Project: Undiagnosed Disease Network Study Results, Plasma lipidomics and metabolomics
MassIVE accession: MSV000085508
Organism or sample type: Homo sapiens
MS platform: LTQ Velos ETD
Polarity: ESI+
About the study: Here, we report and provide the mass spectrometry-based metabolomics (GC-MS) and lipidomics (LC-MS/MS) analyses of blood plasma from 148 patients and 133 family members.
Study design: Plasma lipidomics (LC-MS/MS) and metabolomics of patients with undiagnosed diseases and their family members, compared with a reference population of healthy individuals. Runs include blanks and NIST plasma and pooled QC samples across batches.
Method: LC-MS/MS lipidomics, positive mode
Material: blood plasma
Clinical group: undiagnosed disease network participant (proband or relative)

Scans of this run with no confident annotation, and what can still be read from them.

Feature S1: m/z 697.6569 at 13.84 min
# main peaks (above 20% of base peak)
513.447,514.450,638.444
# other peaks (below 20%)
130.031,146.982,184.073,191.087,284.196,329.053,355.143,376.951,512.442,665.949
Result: The ion is C44H86N2NaO2+. Another ion of the same compound would help confirm this.

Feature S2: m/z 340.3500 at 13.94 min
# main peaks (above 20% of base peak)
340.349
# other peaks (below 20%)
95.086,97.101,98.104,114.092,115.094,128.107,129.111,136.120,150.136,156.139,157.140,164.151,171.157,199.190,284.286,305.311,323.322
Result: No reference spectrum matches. No formula scored well. Low-mass fragments fit 128.107 C7H14NO+, 114.092 C6H12NO+, 97.101 C7H13+, 95.086 C7H11+.

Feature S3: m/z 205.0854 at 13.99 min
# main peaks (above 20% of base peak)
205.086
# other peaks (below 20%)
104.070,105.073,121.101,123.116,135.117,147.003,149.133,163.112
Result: Best ion formula, uncertain: C12H13O3+. A better scan would help confirm this.

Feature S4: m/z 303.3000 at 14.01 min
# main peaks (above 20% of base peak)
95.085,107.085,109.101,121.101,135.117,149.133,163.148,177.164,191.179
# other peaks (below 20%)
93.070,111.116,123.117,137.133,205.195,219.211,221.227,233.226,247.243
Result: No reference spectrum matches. Formula candidates: C17H39N2O2+ (70% of fragment height). Low-mass fragments fit 111.116 C8H15+, 95.085 C7H11+, 93.070 C7H9+.

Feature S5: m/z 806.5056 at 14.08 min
# main peaks (above 20% of base peak)
370.174 [C18H25N3NaO4+],806.509 [C48H69N3NaO6+ (precursor)]
# other peaks (below 20%)
152.007 [C3H3N3NaO3+],219.174 [C15H23O+],241.156 [C15H22NaO+],588.341
Result: [M+Na]+ of C48H69N3O6; a weak lead is CC(C)Cc1cc(Cn2c(=O)n(Cc3cc(CC(C)C)c(O)c(C(C)(C)C)c3)c(=O)n(Cc3cc(CC(C)C)c(O)c(C(C)(C)C)c3)c2=O)cc(C(C)(C)C)c1O or something close to it. Likely class: Benzene and substituted derivatives.
Possible structures for C48H69N3O6 [M+Na]+ (probability): Irganox 3114, CC(C)(C)c1cc(Cn2c(=O)n(Cc3cc(C(C)(C)C)c(O)c(C(C)(C)C)c3)c(=O)n(Cc3cc(C(C)(C)C)c(O)c(C(C)(C)C)c3)c2=O)cc(C(C)(C)C)c1O (0.30); CC(C)Cc1cc(Cn2c(=O)n(Cc3cc(CC(C)C)c(O)c(C(C)(C)C)c3)c(=O)n(Cc3cc(CC(C)C)c(O)c(C(C)(C)C)c3)c2=O)cc(C(C)(C)C)c1O (0.03); something else (0.67)

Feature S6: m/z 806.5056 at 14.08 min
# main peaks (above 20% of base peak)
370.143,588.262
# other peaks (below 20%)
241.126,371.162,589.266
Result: Best ion formula, uncertain: C48H69N3NaO6+. A better scan would help confirm this. Much of the strong signal is not assigned to this ion.

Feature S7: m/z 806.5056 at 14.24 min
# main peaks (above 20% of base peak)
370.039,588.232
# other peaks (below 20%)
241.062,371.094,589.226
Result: Best ion formula, uncertain: C48H69N3NaO6+. A better scan would help confirm this.

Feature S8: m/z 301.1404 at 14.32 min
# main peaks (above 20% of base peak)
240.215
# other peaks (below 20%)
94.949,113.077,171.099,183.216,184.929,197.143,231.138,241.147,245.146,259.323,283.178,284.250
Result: Best ion formula, uncertain: C16H22NaO4+. A better scan would help confirm this.

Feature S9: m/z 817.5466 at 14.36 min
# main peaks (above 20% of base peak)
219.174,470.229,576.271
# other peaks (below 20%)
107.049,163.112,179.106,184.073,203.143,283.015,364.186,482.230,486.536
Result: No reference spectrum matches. No formula scored well. Low-mass fragments fit 163.112 C11H15O+, 107.049 C7H7O+.

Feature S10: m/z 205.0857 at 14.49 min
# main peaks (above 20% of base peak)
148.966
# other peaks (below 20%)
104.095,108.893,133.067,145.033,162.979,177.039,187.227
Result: Best ion formula, uncertain: C12H13O3+. A better scan would help confirm this. Much of the strong signal is not assigned to this ion.

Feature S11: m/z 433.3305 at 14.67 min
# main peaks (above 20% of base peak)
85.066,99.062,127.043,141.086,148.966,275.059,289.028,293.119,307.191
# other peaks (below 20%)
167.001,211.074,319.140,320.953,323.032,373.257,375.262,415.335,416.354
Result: Best ion formula, uncertain: C27H45O4+. A better scan would help confirm this. Much of the strong signal is not assigned to this ion.

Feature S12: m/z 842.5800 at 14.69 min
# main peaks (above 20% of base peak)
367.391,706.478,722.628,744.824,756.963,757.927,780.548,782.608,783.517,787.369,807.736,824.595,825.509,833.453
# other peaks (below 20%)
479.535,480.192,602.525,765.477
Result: Best ion formula, uncertain: C50H76N5O6+. Another ion of the same compound would help confirm this.

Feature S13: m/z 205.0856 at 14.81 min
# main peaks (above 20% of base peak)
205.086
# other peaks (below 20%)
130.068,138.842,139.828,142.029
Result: Best ion formula, uncertain: C12H13O3+.

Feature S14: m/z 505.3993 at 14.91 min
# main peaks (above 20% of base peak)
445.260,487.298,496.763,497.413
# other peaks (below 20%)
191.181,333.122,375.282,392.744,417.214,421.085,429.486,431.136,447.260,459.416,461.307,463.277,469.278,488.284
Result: Best ion formula, uncertain: C30H53N2O4+. A better scan would help confirm this. Much of the strong signal is not assigned to this ion.

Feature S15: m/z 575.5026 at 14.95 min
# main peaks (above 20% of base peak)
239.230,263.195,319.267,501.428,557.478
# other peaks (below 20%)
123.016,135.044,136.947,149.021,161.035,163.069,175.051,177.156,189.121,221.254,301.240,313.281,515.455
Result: The ion is C37H67O4+. A better scan would help confirm this. Much of the strong signal is not assigned to this ion.
